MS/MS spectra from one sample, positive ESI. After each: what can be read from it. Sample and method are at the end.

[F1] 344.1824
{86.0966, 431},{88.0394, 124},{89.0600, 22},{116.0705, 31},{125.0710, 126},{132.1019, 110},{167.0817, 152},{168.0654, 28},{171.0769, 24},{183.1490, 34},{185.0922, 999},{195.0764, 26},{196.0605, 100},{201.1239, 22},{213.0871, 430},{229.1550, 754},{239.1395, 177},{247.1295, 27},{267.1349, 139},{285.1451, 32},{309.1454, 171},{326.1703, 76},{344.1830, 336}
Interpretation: Tentatively Asp-Pro-Ile, CCC(C)C(NC(=O)C1CCCN1C(=O)C(N)CC(=O)O)C(=O)O or a related isomer (C15H25N3O6, [M+H]+). Retention 1.5 min.
Peak formulas, by exact mass: 86.0966 = C5H12N+ | 88.0394 = C3H6NO2+ | 125.0710 = C6H9N2O+ | 132.1019 = C6H14NO2+ | 167.0817 = C8H11N2O2+ (C7H15NO4 lost) | 185.0922 = C8H13N2O3+ (C7H13NO3 lost) | 196.0605 = C9H10NO4+ (C6H16N2O2 lost) | 213.0871 = C9H13N2O4+ (C6H13NO2 lost) | 229.1550 = C11H21N2O3+ (C4H5NO3 lost) | 239.1395 = C12H19N2O3+ (C3H7NO3 lost) | 267.1349 = C13H19N2O4+ (C2H7NO2 lost) | 309.1454 = C15H21N2O5+ (H2O + NH3 lost) | 326.1703 = C15H24N3O5+ (H2O lost) | 344.1830 = precursor
Structure candidates for C15H25N3O6 [M+H]+, most likely first: Asp-Pro-Ile, CCC(C)C(NC(=O)C1CCCN1C(=O)C(N)CC(=O)O)C(=O)O (34%) | Asp-Pro-Leu, CC(C)CC(NC(=O)C1CCCN1C(=O)C(N)CC(=O)O)C(=O)O (16%) | none of these (50%)

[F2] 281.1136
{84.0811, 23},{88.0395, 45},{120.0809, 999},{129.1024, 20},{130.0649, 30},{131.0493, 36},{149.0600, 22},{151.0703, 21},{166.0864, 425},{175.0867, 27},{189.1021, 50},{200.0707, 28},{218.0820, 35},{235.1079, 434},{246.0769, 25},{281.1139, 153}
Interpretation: Tentatively beta-aspartyl-phenylalanine, NC(CC(=O)NC(Cc1ccccc1)C(=O)O)C(=O)O (C13H16N2O5, [M+H]+). Retention 1.5 min.
Peak formulas, by exact mass: 88.0395 = C3H6NO2+ (C10H11NO3 lost) | 120.0809 = C8H10N+ (C5H7NO5 lost) | 166.0864 = C9H12NO2+ (C4H5NO3 lost) | 189.1021 = C11H13N2O+ (C2H4O4 lost) | 235.1079 = C12H15N2O3+ (CH2O2 lost) | 281.1139 = precursor
Structure candidates for C13H16N2O5 [M+H]+, most likely first: beta-aspartyl-phenylalanine, NC(CC(=O)NC(Cc1ccccc1)C(=O)O)C(=O)O (59%) | Asp-Phe, NC(CC(=O)O)C(=O)NC(Cc1ccccc1)C(=O)O (5%) | none of these (36%)

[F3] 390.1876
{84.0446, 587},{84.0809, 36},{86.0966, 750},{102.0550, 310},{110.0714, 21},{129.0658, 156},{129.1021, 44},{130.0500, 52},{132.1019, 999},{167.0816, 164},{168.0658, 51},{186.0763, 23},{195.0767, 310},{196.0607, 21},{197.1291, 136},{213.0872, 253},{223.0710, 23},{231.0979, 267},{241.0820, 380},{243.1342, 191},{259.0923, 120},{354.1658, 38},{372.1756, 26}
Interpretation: Tentatively Glu-Glu-Leu, CC(C)CC(NC(=O)C(CCC(=O)O)NC(=O)C(N)CCC(=O)O)C(=O)O or a related isomer (C16H27N3O8, [M+H]+). Retention 1.5 min.
Peak formulas, by exact mass: 84.0446 = C4H6NO+ | 86.0966 = C5H12N+ | 102.0550 = C4H8NO2+ | 129.0658 = C5H9N2O2+ | 129.1021 = C6H13N2O+ | 130.0500 = C5H8NO3+ | 132.1019 = C6H14NO2+ | 167.0816 = C8H11N2O2+ | 168.0658 = C8H10NO3+ | 195.0767 = C9H11N2O3+ (C7H17NO5 lost) | 197.1291 = C10H17N2O2+ (C6H11NO6 lost) | 213.0872 = C9H13N2O4+ (C7H15NO4 lost) | 231.0979 = C9H15N2O5+ (C7H13NO3 lost) | 241.0820 = C10H13N2O5+ (C6H15NO3 lost) | 243.1342 = C11H19N2O4+ (C5H9NO4 lost) | 259.0923 = C10H15N2O6+ (C6H13NO2 lost)
Structure candidates for C16H27N3O8 [M+H]+, most likely first: Glu-Glu-Leu, CC(C)CC(NC(=O)C(CCC(=O)O)NC(=O)C(N)CCC(=O)O)C(=O)O (34%) | Glu-Glu-Ile, CCC(C)C(NC(=O)C(CCC(=O)O)NC(=O)C(N)CCC(=O)O)C(=O)O (10%) | none of these (56%)

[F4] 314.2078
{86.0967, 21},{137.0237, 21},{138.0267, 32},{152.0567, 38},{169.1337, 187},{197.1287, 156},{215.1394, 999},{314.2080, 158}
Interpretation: Likely Val-Pro-Val, CC(C)C(N)C(=O)N1CCCC1C(=O)NC(C(=O)O)C(C)C or a close isomer (C15H27N3O4, [M+H]+). Retention 1.5 min.
Peak formulas, by exact mass: 169.1337 = C9H17N2O+ (C6H11NO3 lost) | 197.1287 = C10H17N2O2+ (C5H11NO2 lost) | 215.1394 = C10H19N2O3+ (C5H9NO lost) | 314.2080 = precursor
Structure candidates for C15H27N3O4 [M+H]+, most likely first: Val-Pro-Val, CC(C)C(N)C(=O)N1CCCC1C(=O)NC(C(=O)O)C(C)C (71%) | none of these (29%)

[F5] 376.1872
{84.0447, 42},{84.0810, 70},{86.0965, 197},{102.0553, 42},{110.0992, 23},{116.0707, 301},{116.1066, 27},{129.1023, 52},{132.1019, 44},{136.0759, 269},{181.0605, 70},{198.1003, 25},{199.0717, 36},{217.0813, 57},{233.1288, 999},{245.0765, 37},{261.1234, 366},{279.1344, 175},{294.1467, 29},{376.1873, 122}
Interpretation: Likely Pro-Tyr-Pro, O=C(NC(Cc1ccc(O)cc1)C(=O)N1CCCC1C(=O)O)C1CCCN1 or a close isomer (C19H25N3O5, [M+H]+). Retention 1.6 min.
Peak formulas, by exact mass: 84.0447 = C4H6NO+ | 84.0810 = C5H10N+ | 86.0965 = C5H12N+ | 102.0553 = C4H8NO2+ | 116.0707 = C5H10NO2+ | 129.1023 = C6H13N2O+ | 132.1019 = C6H14NO2+ | 136.0759 = C8H10NO+ | 181.0605 = C8H9N2O3+ (C11H17NO2 lost) | 217.0813 = C8H13N2O5+ (C11H13N lost) | 233.1288 = C13H17N2O2+ (C6H9NO3 lost) | 261.1234 = C14H17N2O3+ (C5H9NO2 lost) | 279.1344 = C14H19N2O4+ (C5H7NO lost) | 376.1873 = precursor
Structure candidates for C19H25N3O5 [M+H]+, most likely first: Pro-Tyr-Pro, O=C(NC(Cc1ccc(O)cc1)C(=O)N1CCCC1C(=O)O)C1CCCN1 (71%) | none of these (29%)

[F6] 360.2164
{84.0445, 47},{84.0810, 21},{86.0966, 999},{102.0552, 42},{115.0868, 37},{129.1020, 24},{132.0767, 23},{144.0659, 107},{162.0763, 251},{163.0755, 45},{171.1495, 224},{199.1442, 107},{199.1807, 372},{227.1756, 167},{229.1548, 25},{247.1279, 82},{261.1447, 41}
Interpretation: Low-mass fragments fit 171.1495 C9H19N2O+, 144.0659 C6H10NO3+, 86.0966 C5H12N+. Possible markers: 86.0966 (leucine or isoleucine immonium). No confident formula. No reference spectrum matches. Retention 1.6 min.

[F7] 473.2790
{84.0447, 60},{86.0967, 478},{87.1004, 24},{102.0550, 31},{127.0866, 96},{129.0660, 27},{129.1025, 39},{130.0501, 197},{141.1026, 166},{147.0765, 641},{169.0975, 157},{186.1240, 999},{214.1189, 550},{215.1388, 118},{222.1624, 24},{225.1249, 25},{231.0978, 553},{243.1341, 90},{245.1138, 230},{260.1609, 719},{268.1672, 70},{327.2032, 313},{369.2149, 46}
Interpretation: Low-mass fragments fit 169.0975 C8H13N2O2+, 147.0765 C5H11N2O3+, 141.1026 C7H13N2O+, 130.0501 C5H8NO3+, 127.0866 C6H11N2O+, 86.0967 C5H12N+, 84.0447 C4H6NO+. Possible markers: 86.0967 (leucine or isoleucine immonium). Ranked ion formulas (unconfirmed): C22H41N4O5S+ 0.14. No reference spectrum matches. Retention 1.6 min.

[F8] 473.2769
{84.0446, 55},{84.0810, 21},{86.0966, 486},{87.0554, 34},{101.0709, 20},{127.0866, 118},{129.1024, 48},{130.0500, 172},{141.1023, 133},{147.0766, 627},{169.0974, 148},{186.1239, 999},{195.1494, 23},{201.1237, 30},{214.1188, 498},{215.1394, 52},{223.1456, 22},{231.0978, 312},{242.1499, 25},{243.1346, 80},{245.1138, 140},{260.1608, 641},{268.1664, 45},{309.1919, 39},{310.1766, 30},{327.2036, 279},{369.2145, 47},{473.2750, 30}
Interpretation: Low-mass fragments fit 169.0974 C8H13N2O2+, 147.0766 C5H11N2O3+, 141.1023 C7H13N2O+, 130.0500 C5H8NO3+, 127.0866 C6H11N2O+, 86.0966 C5H12N+, 84.0446 C4H6NO+. Possible markers: 86.0966 (leucine or isoleucine immonium). Ranked ion formulas (unconfirmed): C25H37N4O5+ 0.13. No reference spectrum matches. Retention 1.6 min.

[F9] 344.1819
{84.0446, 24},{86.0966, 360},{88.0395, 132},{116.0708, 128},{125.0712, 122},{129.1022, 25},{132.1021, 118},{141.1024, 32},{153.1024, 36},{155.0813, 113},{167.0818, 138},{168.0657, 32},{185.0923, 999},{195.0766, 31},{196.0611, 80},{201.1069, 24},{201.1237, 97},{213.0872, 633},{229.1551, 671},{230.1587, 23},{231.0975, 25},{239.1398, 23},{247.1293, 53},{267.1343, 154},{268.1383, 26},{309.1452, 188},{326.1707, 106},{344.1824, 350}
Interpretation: Tentatively Asp-Pro-Ile, CCC(C)C(NC(=O)C1CCCN1C(=O)C(N)CC(=O)O)C(=O)O or a related isomer (C15H25N3O6, [M+H]+). Retention 1.6 min.
Peak formulas, by exact mass: 86.0966 = C5H12N+ | 88.0395 = C3H6NO2+ | 116.0708 = C5H10NO2+ | 125.0712 = C6H9N2O+ | 132.1021 = C6H14NO2+ | 155.0813 = C7H11N2O2+ (C8H15NO4 lost) | 167.0818 = C8H11N2O2+ (C7H15NO4 lost) | 185.0923 = C8H13N2O3+ (C7H13NO3 lost) | 196.0611 = C9H10NO4+ (C6H16N2O2 lost) | 201.1237 = C9H17N2O3+ (C6H9NO3 lost) | 213.0872 = C9H13N2O4+ (C6H13NO2 lost) | 229.1551 = C11H21N2O3+ (C4H5NO3 lost) | 247.1293 = C10H19N2O5+ (C5H7NO lost) | 267.1343 = C13H19N2O4+ (C2H7NO2 lost) | 309.1452 = C15H21N2O5+ (H2O + NH3 lost) | 326.1707 = C15H24N3O5+ (H2O lost) | 344.1824 = precursor
Structure candidates for C15H25N3O6 [M+H]+, most likely first: Asp-Pro-Ile, CCC(C)C(NC(=O)C1CCCN1C(=O)C(N)CC(=O)O)C(=O)O (34%) | Asp-Pro-Leu, CC(C)CC(NC(=O)C1CCCN1C(=O)C(N)CC(=O)O)C(=O)O (16%) | none of these (50%)

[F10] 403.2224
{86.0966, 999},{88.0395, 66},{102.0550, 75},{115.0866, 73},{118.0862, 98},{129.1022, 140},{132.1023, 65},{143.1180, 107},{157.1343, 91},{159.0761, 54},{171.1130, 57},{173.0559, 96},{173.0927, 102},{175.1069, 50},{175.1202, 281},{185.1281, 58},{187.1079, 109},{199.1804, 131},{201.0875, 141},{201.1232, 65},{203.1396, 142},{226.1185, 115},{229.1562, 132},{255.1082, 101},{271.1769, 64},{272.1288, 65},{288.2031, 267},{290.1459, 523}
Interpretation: Low-mass fragments fit 173.0559 C6H9N2O4+, 171.1130 C8H15N2O2+, 159.0761 C6H11N2O3+, 157.1343 C8H17N2O+, 143.1180 C7H15N2O+, 132.1023 C6H14NO2+, 129.1022 C6H13N2O+, 118.0862 C5H12NO2+, 115.0866 C5H11N2O+, 102.0550 C4H8NO2+, 88.0395 C3H6NO2+, 86.0966 C5H12N+. Possible markers: 86.0966 (leucine or isoleucine immonium). No confident formula. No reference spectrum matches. Retention 1.6 min.

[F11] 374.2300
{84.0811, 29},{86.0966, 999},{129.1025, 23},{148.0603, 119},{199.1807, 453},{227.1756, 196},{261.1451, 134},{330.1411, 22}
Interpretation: Tentatively Ile-Ile-Glu, CCC(C)C(N)C(=O)NC(C(=O)NC(CCC(=O)O)C(=O)O)C(C)CC or a related isomer (C17H31N3O6, [M+H]+). Retention 1.6 min.
Peak formulas, by exact mass: 86.0966 = C5H12N+ | 148.0603 = C5H10NO4+ | 199.1807 = C11H23N2O+ (C6H9NO5 lost) | 227.1756 = C12H23N2O2+ (C5H9NO4 lost) | 261.1451 = C11H21N2O5+ (C6H11NO lost)
Structure candidates for C17H31N3O6 [M+H]+, most likely first: Ile-Ile-Glu, CCC(C)C(N)C(=O)NC(C(=O)NC(CCC(=O)O)C(=O)O)C(C)CC (17%) | Leu-Leu-Glu, CC(C)CC(N)C(=O)NC(CC(C)C)C(=O)NC(CCC(=O)O)C(=O)O (10%) | Ile-Leu-Glu, CCC(C)C(N)C(=O)NC(CC(C)C)C(=O)NC(CCC(=O)O)C(=O)O (7%) | Leu-Ile-Glu, CCC(C)C(NC(=O)C(N)CC(C)C)C(=O)NC(CCC(=O)O)C(=O)O (5%) | none of these (61%)

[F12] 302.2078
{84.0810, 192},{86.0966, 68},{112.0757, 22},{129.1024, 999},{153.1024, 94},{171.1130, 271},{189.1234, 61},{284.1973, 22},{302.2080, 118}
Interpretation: C14H28N3O4+; most likely C14H27N3O4 as [M+H]+. No structure assigned. Likely class: Carboxylic acids and derivatives. Retention 1.6 min.
Peak formulas, by exact mass: 84.0810 = C5H10N+ | 86.0966 = C5H12N+ | 129.1024 = C6H13N2O+ (C8H15NO3 lost) | 153.1024 = C8H13N2O+ (C6H15NO3 lost) | 171.1130 = C8H15N2O2+ (C6H13NO2 lost) | 189.1234 = C8H17N2O3+ (C6H11NO lost) | 302.2080 = precursor
Structure candidates for C14H27N3O4 [M+H]+, most likely first: CC(=O)NC(CCCCN)C(=O)NC(CC(C)C)C(=O)O (in silico) (8%) | CCC(C)C(NC(=O)C(CCCCN)NC(C)=O)C(=O)O (in silico) (3%) | none of these (89%)

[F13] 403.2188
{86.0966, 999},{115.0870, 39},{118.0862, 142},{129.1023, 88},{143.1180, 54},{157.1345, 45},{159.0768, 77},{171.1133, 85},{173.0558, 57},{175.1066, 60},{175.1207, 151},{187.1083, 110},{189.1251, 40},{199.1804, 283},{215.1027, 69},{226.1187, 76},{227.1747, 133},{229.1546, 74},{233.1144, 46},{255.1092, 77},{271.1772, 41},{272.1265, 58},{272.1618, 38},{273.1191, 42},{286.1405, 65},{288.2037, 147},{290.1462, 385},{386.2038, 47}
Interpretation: C17H31N4O7+; most likely C17H30N4O7 as [M+H]+. No structure assigned. A better scan would help confirm this. Retention 1.7 min.
Peak formulas, by exact mass: 86.0966 = C5H12N+ | 118.0862 = C5H12NO2+ | 129.1023 = C6H13N2O+ | 143.1180 = C7H15N2O+ | 157.1345 = C8H17N2O+ | 159.0768 = C6H11N2O3+ | 171.1133 = C8H15N2O2+ | 173.0558 = C6H9N2O4+ | 187.1083 = C8H15N2O3+ | 199.1804 = C11H23N2O+ | 215.1027 = C9H15N2O4+ (C8H16N2O3 lost) | 226.1187 = C10H16N3O3+ (C7H15NO4 lost) | 227.1747 = C12H23N2O2+ (C5H8N2O5 lost) | 229.1546 = C11H21N2O3+ (C6H10N2O4 lost) | 233.1144 = C9H17N2O5+ (C8H14N2O2 lost) | 255.1092 = C10H15N4O4+ (C7H16O3 lost) | 271.1772 = C12H23N4O3+ (C5H8O4 lost) | 273.1191 = C10H17N4O5+ (C7H14O2 lost) | 286.1405 = C12H20N3O5+ (C5H11NO2 lost)

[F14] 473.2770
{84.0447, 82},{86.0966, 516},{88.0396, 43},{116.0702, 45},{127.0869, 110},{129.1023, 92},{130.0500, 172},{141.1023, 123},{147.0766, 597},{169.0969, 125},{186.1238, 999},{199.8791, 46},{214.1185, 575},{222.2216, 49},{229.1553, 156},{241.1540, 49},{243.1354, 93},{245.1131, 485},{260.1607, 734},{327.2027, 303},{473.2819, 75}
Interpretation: Low-mass fragments fit 147.0766 C5H11N2O3+, 141.1023 C7H13N2O+, 130.0500 C5H8NO3+, 129.1023 C6H13N2O+, 127.0869 C6H11N2O+, 86.0966 C5H12N+, 84.0447 C4H6NO+. Possible markers: 86.0966 (leucine or isoleucine immonium). No confident formula. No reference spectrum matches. Retention 1.7 min.

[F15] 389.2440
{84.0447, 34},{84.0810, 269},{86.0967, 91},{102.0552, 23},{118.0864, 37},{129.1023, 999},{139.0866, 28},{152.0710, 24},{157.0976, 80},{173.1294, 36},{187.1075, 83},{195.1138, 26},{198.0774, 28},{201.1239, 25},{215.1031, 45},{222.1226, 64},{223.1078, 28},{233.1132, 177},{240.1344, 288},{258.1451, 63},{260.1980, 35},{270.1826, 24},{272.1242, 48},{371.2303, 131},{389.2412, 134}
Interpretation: Ranked ion formulas (unconfirmed): C22H33N2O4+ 0.86. The first would be C22H32N2O4 as [M+H]+. Assuming C22H33N2O4+: fragment formulas: 215.1031 C9H15N2O4+, 187.1075 C8H15N2O3+, 157.0976 C7H13N2O2+, 129.1023 C6H13N2O+, 86.0967 C5H12N+, 84.0810 C5H10N+. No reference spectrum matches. Retention 1.7 min.

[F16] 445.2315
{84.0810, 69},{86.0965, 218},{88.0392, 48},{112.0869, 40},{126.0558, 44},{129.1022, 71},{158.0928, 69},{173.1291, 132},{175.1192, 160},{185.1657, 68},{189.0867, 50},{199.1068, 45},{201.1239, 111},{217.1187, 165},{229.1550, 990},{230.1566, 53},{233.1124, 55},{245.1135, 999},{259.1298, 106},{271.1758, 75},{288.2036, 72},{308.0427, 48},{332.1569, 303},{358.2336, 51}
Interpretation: Low-mass fragments fit 86.0965 C5H12N+, 84.0810 C5H10N+. Possible markers: 86.0965 (leucine or isoleucine immonium). No confident formula. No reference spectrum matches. Retention 1.7 min.

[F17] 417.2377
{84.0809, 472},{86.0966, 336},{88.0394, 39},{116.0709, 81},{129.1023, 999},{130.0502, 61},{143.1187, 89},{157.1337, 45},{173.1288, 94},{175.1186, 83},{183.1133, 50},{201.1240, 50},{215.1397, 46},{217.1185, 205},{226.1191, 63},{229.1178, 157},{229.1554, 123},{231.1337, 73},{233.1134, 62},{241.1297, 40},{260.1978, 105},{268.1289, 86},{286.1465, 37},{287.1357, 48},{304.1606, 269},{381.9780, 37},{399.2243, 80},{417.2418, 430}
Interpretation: Low-mass fragments fit 173.1288 C8H17N2O2+, 143.1187 C7H15N2O+, 130.0502 C5H8NO3+, 129.1023 C6H13N2O+, 116.0709 C5H10NO2+, 86.0966 C5H12N+, 84.0809 C5H10N+. Possible markers: 86.0966 (leucine or isoleucine immonium), 84.0809 (lysine or pipecolate immonium). Ranked ion formulas (unconfirmed): C23H33N2O5+ 0.31. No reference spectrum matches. Retention 1.8 min.

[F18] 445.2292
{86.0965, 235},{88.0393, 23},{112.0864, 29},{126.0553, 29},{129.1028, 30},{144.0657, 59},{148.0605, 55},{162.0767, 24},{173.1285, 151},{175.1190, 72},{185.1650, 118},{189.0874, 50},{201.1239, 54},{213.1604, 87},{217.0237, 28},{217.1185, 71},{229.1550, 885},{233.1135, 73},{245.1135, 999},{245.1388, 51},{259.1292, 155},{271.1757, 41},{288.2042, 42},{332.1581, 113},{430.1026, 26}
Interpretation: Low-mass fragments fit 144.0657 C6H10NO3+, 86.0965 C5H12N+. Possible markers: 86.0965 (leucine or isoleucine immonium). Ranked ion formulas (unconfirmed): C19H33N4O8+ 0.21. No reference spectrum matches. Retention 1.8 min.

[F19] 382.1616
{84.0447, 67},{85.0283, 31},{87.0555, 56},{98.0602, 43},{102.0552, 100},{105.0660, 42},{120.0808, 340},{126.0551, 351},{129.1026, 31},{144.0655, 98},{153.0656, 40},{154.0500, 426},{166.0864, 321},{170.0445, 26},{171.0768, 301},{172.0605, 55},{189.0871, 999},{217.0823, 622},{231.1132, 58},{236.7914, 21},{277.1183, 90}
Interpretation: Likely Ser-Glu-Phe, NC(CO)C(=O)NC(CCC(=O)O)C(=O)NC(Cc1ccccc1)C(=O)O or a close isomer (C17H23N3O7, [M+H]+). Retention 1.8 min.
Peak formulas, by exact mass: 84.0447 = C4H6NO+ | 87.0555 = C3H7N2O+ | 98.0602 = C5H8NO+ | 102.0552 = C4H8NO2+ | 105.0660 = C3H9N2O2+ | 120.0808 = C8H10N+ | 126.0551 = C6H8NO2+ | 144.0655 = C6H10NO3+ | 153.0656 = C7H9N2O2+ | 154.0500 = C7H8NO3+ | 166.0864 = C9H12NO2+ | 171.0768 = C7H11N2O3+ | 172.0605 = C7H10NO4+ | 189.0871 = C7H13N2O4+ (C10H11NO3 lost) | 217.0823 = C8H13N2O5+ (C9H11NO2 lost) | 231.1132 = C13H15N2O2+ (C4H9NO5 lost) | 277.1183 = C14H17N2O4+ (C3H7NO3 lost)
Structure candidates for C17H23N3O7 [M+H]+, most likely first: Ser-Glu-Phe, NC(CO)C(=O)NC(CCC(=O)O)C(=O)NC(Cc1ccccc1)C(=O)O (75%) | none of these (25%)

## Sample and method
Organism: Bacillus subtilis
Mass spectrometer: Q Exactive
Preparation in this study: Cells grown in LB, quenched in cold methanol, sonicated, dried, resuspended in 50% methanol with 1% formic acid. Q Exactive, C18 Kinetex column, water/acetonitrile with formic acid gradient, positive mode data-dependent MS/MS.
Data set: Bacillus-Fungus interaction IV
